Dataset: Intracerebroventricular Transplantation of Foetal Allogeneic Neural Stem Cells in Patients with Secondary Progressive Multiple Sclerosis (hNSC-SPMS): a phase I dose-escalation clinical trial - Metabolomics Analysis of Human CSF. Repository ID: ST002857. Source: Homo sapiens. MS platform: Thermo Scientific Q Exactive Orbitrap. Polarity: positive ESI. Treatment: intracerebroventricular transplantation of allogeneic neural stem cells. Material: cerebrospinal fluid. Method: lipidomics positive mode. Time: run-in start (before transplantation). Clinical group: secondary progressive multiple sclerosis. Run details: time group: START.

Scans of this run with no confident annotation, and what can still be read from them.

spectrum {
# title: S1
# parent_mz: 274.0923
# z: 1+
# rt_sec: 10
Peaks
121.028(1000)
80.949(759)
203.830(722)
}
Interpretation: Tentative composition C11H16NO7+.

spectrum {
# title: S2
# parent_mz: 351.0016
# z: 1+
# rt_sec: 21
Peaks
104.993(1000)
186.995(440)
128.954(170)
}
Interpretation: Probably not a sample metabolite as such: salt cluster ion, C8H12O8Na5+. (p = 0.97)

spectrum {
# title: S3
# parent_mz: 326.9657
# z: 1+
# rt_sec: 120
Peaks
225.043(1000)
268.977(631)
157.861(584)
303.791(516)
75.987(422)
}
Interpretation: Reads as inorganic or metal-containing ion. (p = 0.65)

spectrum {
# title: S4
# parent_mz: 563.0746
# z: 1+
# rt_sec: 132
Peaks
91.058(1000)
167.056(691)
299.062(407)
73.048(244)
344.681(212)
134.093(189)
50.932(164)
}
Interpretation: Reads as siloxane background ion. (p = 0.95) The spectrum may be mixed.

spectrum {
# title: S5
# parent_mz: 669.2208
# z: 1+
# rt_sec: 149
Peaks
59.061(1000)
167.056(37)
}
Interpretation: Candidate ion formulas, none certain: C38H34N2NaO8+ (74% of fragment height). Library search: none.

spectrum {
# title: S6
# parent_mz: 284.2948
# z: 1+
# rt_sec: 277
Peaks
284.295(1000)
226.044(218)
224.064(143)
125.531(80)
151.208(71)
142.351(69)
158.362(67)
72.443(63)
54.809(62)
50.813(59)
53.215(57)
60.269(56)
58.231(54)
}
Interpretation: Tentative composition C18H38NO+.
